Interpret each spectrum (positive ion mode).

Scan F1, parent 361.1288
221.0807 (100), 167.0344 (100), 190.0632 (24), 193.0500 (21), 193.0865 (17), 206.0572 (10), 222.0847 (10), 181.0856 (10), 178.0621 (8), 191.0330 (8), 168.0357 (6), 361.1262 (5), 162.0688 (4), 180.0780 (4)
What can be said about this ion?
Tentatively COc1cc(O)c2c(c1)OC(c1cc(OC)c(OC)c(OC)c1)CC2=O or a related isomer (C19H20O7, [M+H]+). Estimated probability 0.50. Elutes at 353 s.
Possible structures for C19H20O7 [M+H]+ (probability): COc1cc(O)c2c(c1)OC(c1cc(OC)c(OC)c(OC)c1)CC2=O, p=0.31; not listed, p=0.69
Fragment ions: 167.0344 = C8H7O4+; 181.0856 = C10H13O3+; 190.0632 = C11H10O3+•; 193.0500 = C10H9O4+; 193.0865 = C11H13O3+; 206.0572 = C11H10O4+•; 221.0807 = C12H13O4+; 361.1262 = C19H21O7+ (precursor)

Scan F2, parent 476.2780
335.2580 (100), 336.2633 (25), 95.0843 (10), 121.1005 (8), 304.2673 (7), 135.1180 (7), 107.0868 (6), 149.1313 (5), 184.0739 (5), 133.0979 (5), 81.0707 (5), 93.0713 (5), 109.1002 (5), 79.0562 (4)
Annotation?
Ion formula C23H43NO7P+; adduct and structure open. Likely class: Glycerophospholipids. A better scan would help confirm this. Estimated probability 0.94. Elutes at 383 s.
Fragment ions: 81.0707 = C6H9+; 121.1005 = C9H13+; 184.0739 = C5H15NO4P+; 335.2580 = C21H35O3+

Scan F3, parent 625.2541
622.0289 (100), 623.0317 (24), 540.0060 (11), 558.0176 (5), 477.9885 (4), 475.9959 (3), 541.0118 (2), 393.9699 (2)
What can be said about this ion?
Ion formula probably C36H37N2O8+. Much of the strong signal is not assigned to this ion. Elutes at 324 s.

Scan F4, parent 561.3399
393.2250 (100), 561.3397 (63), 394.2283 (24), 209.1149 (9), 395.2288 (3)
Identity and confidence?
Ion C30H50NaO8+, likely [M+Na]+ of C30H50O8; structure open. A better scan would help confirm this. Estimated probability 0.76. Elutes at 487 s.
Fragment ions: 209.1149 = C10H18NaO3+; 393.2250 = C20H34NaO6+; 561.3397 = C30H50NaO8+ (precursor)

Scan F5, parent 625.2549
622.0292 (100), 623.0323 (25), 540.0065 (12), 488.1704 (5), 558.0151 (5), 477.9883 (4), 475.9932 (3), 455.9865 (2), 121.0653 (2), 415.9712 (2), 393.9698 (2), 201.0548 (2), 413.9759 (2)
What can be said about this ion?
Ion formula probably C36H37N2O8+. Much of the strong signal is not assigned to this ion. Elutes at 291 s.

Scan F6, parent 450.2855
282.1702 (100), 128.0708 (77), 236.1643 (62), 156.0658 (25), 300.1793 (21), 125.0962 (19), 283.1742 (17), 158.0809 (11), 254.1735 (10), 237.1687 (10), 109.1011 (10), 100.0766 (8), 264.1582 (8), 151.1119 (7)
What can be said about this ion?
Ion formula probably C25H40NO6+. Estimated probability 0.54. Elutes at 358 s.
Fragment ions: 100.0766 = C5H10NO+; 109.1011 = C8H13+; 125.0962 = C8H13O+; 128.0708 = C6H10NO2+; 151.1119 = C10H15O+; 156.0658 = C7H10NO3+; 158.0809 = C7H12NO3+; 236.1643 = C14H22NO2+; 282.1702 = C15H24NO4+

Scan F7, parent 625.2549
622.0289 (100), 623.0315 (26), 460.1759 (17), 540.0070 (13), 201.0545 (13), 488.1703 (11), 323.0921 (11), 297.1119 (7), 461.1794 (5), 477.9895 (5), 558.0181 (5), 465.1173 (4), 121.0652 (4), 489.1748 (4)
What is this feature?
Ion formula probably C36H37N2O8+. Much of the strong signal is not assigned to this ion. Elutes at 286 s.

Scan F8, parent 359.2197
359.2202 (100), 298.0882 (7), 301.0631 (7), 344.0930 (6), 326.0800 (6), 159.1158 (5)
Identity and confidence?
Ion formula probably C20H32NaO4+. Elutes at 360 s.

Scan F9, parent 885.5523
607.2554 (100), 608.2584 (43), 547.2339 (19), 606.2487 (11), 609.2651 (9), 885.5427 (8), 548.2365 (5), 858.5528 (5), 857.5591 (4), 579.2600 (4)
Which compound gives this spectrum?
Ion C55H73N4O6+, likely [M+H]+ of C55H72N4O6; structure open. Likely class: Tetrapyrroles and derivatives. Estimated probability 0.89. Elutes at 620 s.
Possible structures for C55H72N4O6 [M+H]+ (probability): C=CC1=C(C)C2=NC1=CC1=NC(=C(CC)C1=CO)C=c1[nH]c3c(c1C)C(=O)C(C(=O)OC)C=3C1=NC(=C2)C(C)C1CCC(=O)OCC=C(C)CCCC(C)CCCC(C)CCCC(C)C, p=0.30; C=CC1=C(C)C2=NC1=CC1=NC(=CC3=NC4=C(C5=NC(=C2)C(C)C5CCC(=O)OCC=C(C)CCCC(C)CCCC(C)CCCC(C)C)C(O)(C(=O)OC)C(=O)C4=C3C)C(CC)=C1C, p=0.07; C=CC1=C2C=C3N=C(C=c4[nH]c5c(c4C)C(=O)C(C(=O)OC)C=5C4=NC(=CC(=N2)C1=CO)C(C)C4CCC(=O)OCC=C(C)CCCC(C)CCCC(C)CCCC(C)C)C(CC)=C3C, p=0.04; not listed, p=0.59
Fragment ions: 547.2339 = C33H31N4O4+; 606.2487 = C35H34N4O6+•; 607.2554 = C35H35N4O6+; 857.5591 = C54H73N4O5+ loss of CO; 885.5427 = C55H73N4O6+ (precursor)

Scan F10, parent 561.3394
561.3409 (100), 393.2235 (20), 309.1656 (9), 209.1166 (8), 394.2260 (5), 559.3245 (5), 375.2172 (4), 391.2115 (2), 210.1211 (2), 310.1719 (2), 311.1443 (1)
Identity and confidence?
Ion C30H50NaO8+, likely [M+Na]+ of C30H50O8; structure open. Elutes at 468 s.

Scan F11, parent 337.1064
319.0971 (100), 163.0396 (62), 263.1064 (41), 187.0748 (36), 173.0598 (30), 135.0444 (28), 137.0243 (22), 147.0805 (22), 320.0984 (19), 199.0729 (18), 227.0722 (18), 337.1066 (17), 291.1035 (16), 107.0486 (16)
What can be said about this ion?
Losses from the precursor: C2H2O3 to 263.1064. Elutes at 369 s.

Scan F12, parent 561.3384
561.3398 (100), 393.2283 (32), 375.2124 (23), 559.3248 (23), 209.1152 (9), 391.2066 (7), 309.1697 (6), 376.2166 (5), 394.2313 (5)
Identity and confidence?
Ion C30H50NaO8+, likely [M+Na]+ of C30H50O8; structure open. Elutes at 470 s.

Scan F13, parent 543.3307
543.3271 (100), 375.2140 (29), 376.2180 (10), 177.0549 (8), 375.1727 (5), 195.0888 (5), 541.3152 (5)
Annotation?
Tentatively Cucurbitacin IIb, CC(C)(O)CCC(=O)C(C)(O)C1C(O)CC2(C)C3CC=C4C(CC(O)C(O)C4(C)C)C3(C)C(=O)CC12C (C30H48O7, [M+Na]+). Estimated probability 0.54. Elutes at 442 s.
Possible structures for C30H48O7 [M+Na]+ (probability): Cucurbitacin IIb, CC(C)(O)CCC(=O)C(C)(O)C1C(O)CC2(C)C3CC=C4C(CC(O)C(O)C4(C)C)C3(C)C(=O)CC12C, p=0.54; CC(O)(CCC=C(CO)CO)C1C(O)CC2(C)C3CC=C4C(CC(O)C(O)C4(C)C)C3(C)C(=O)CC12C, p=0.05; not listed, p=0.41
Fragment ions: 177.0549 = C10H9O3+; 375.2140 = C20H32NaO5+; 543.3271 = C30H48NaO7+ (precursor)

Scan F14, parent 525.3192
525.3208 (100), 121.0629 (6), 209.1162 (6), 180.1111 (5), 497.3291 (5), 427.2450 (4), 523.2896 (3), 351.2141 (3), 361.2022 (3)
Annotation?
Ion formula probably C30H46NaO6+. Elutes at 468 s.

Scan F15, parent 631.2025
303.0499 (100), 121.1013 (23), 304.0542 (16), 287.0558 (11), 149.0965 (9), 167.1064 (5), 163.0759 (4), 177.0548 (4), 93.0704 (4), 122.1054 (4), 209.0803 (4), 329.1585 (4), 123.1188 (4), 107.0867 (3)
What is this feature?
Tentatively Cypellogin A, CC(C)(O)C1CC=C(C(=O)OCC2OC(Oc3c(-c4ccc(O)c(O)c4)oc4cc(O)cc(O)c4c3=O)C(O)C(O)C2O)CC1 or a related isomer (C31H34O14, [M+H]+). Likely class: Flavonoids. Estimated probability 0.52. Elutes at 288 s.
Fragment ions: 93.0704 = C7H9+; 121.1013 = C9H13+; 149.0965 = C10H13O+; 163.0759 = C10H11O2+; 167.1064 = C10H15O2+; 177.0548 = C10H9O3+; 287.0558 = C15H11O6+; 303.0499 = C15H11O7+

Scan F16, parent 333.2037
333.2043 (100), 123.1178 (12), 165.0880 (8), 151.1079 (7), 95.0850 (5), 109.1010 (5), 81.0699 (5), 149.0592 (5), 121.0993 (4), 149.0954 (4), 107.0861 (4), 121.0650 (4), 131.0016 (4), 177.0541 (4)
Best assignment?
Ion formula probably C18H30NaO4+. Estimated probability 0.76. Elutes at 394 s.
Fragment ions: 81.0699 = C6H9+; 95.0850 = C7H11+; 107.0861 = C8H11+; 109.1010 = C8H13+; 121.0650 = C8H9O+; 123.1178 = C9H15+; 149.0592 = C9H9O2+; 149.0954 = C10H13O+; 165.0880 = C8H14NaO2+; 333.2043 = C18H30NaO4+ (precursor)

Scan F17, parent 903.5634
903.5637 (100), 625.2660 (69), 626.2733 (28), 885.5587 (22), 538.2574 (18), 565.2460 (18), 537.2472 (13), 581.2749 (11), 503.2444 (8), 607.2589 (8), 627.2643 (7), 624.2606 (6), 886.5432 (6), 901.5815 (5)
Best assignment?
Ion formula probably C55H75N4O7+. This spectrum alone may not be enough to confirm it. Estimated probability 0.68. Elutes at 674 s.
Possible structures for C55H74N4O7 [M+H]+ (probability): C=Cc1c(C)c2cc3nc(c4c5nc(cc6[nH]c(cc1[nH]2)c(C)c6CC)C(C)=C5C(=O)OC4(O)C(=O)OC)C(CCC(=O)OCC=C(C)CCCC(C)CCCC(C)CCCC(C)C)C3C, p=0.11; not listed, p=0.89
Fragment ions: 537.2472 = C29H35N3O7+•; 565.2460 = C33H33N4O5+; 581.2749 = C34H37N4O5+; 607.2589 = C37H37NO7+•; 625.2660 = C35H37N4O7+; 626.2733 = C35H38N4O7+•; 903.5637 = C55H75N4O7+ (precursor)

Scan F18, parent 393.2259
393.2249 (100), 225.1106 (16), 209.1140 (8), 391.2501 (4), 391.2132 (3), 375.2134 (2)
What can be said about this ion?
Unassigned. Elutes at 342 s.

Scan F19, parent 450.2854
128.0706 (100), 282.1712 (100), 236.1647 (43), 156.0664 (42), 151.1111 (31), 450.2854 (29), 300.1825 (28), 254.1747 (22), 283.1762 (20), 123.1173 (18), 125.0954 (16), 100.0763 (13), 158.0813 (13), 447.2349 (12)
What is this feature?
Ion formula probably C25H40NO6+. Estimated probability 0.54. Elutes at 353 s.
Fragment ions: 100.0763 = C5H10NO+; 123.1173 = C9H15+; 125.0954 = C8H13O+; 128.0706 = C6H10NO2+; 151.1111 = C10H15O+; 156.0664 = C7H10NO3+; 158.0813 = C7H12NO3+; 236.1647 = C14H22NO2+; 254.1747 = C14H24NO3+; 282.1712 = C15H24NO4+; 450.2854 = C25H40NO6+ (precursor)

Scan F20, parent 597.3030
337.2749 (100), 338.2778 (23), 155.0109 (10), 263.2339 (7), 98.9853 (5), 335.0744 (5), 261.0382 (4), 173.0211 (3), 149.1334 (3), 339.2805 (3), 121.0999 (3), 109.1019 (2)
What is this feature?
A weak lead: LPI 18:2, C27H49O12P, [M+H]+. Estimated probability 0.67. Elutes at 396 s.
Fragment ions: 98.9853 = H4O4P+; 155.0109 = C3H8O5P+; 261.0382 = C6H14O9P+; 335.0744 = C9H20O11P+; 337.2749 = C21H37O3+

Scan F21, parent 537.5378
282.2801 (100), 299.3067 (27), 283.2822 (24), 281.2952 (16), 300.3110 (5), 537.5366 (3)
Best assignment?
Tentatively N-[2-(hexadecanoylamino)ethyl]hexadecanamide, CCCCCCCCCCCCCCCC(=O)NCCNC(=O)CCCCCCCCCCCCCCC or a related isomer (C34H68N2O2, [M+H]+). Likely class: Fatty Acyls. Estimated probability 0.68. Elutes at 718 s.
Possible structures for C34H68N2O2 [M+H]+ (probability): N-[2-(hexadecanoylamino)ethyl]hexadecanamide, CCCCCCCCCCCCCCCC(=O)NCCNC(=O)CCCCCCCCCCCCCCC, p=0.68; not listed, p=0.32
Fragment ions: 281.2952 = C18H37N2+; 282.2801 = C18H36NO+; 299.3067 = C18H39N2O+; 537.5366 = C34H69N2O2+ (precursor)

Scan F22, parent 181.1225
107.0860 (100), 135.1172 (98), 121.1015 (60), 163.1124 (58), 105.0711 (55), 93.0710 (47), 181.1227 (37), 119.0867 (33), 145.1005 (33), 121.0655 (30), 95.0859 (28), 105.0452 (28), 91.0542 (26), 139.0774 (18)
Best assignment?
Likely Dihydroactinidiolide, CC1(C)CCCC2(C)OC(=O)C=C12 (C11H16O2, [M+H]+). Likely class: Benzofurans. Estimated probability 0.80. Elutes at 311 s.
Possible structures for C11H16O2 [M+H]+ (probability): Dihydroactinidiolide, CC1(C)CCCC2(C)OC(=O)C=C12, p=0.80; not listed, p=0.20
Fragment ions: 91.0542 = C7H7+ loss of C4H10O2; 95.0859 = C7H11+ loss of C4H6O2; 107.0860 = C8H11+ loss of C3H6O2; 121.0655 = C8H9O+ loss of C3H8O; 121.1015 = C9H13+ loss of C2H4O2; 135.1172 = C10H15+ loss of CH2O2; 145.1005 = C11H13+ loss of 2 H2O; 163.1124 = C11H15O+ loss of H2O; 181.1227 = C11H17O2+ (precursor)

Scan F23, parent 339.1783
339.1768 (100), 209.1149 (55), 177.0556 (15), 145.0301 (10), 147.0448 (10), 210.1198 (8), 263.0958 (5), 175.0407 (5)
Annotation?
Ion formula probably C16H28NaO6+. Estimated probability 0.85. Elutes at 277 s.
Fragment ions: 147.0448 = C9H7O2+; 177.0556 = C10H9O3+; 209.1149 = C10H18NaO3+; 339.1768 = C16H28NaO6+ (precursor)

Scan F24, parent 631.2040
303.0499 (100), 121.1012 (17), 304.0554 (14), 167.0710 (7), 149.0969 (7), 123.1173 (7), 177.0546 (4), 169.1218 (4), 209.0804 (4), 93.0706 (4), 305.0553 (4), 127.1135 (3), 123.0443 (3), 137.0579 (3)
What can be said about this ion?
Tentatively Cypellogin A, CC(C)(O)C1CC=C(C(=O)OCC2OC(Oc3c(-c4ccc(O)c(O)c4)oc4cc(O)cc(O)c4c3=O)C(O)C(O)C2O)CC1 or a related isomer (C31H34O14, [M+H]+). Likely class: Flavonoids. Estimated probability 0.52. Elutes at 287 s.
Fragment ions: 121.1012 = C9H13+; 123.1173 = C9H15+; 149.0969 = C10H13O+; 167.0710 = C9H11O3+; 303.0499 = C15H11O7+

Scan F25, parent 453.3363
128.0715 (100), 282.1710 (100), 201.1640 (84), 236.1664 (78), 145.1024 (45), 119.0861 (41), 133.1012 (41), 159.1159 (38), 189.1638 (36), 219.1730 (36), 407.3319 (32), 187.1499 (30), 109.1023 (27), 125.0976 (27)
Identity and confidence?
Ion formula C30H45O3+; adduct and structure open. Elutes at 366 s.

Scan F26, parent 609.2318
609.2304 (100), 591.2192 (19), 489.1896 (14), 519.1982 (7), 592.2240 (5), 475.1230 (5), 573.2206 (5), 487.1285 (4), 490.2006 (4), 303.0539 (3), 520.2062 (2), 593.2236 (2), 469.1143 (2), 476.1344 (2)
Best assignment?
Ion C31H38NaO11+, likely [M+Na]+ of C31H38O11; structure open. Estimated probability 0.87. Elutes at 341 s.
Fragment ions: 469.1143 = C24H21O10+; 490.2006 = C29H30O7+•; 519.1982 = C28H32NaO8+ loss of C3H6O3; 520.2062 = C28H33NaO8+•; 591.2192 = C31H36NaO10+ loss of H2O; 609.2304 = C31H38NaO11+ (precursor)

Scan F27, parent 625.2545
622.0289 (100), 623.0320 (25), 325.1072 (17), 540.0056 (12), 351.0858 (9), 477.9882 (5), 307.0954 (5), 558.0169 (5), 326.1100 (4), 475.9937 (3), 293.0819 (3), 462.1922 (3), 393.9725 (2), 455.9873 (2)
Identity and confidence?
Ion formula C36H37N2O8+; adduct and structure open. Much of the strong signal is not assigned to this ion. Elutes at 320 s.

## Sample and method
Source given for the study: food metagenome
Instrument: maXis
Run details: extract: ethanol-water (19:1); material: Tea_herbal; setting: solid material, frozen; method: C18 reverse phase UHPLC, ESI positive, Bruker maXis impact HD; food category: food_source_plant
Dataset: GFOP - Food - Beverage - Data set 1
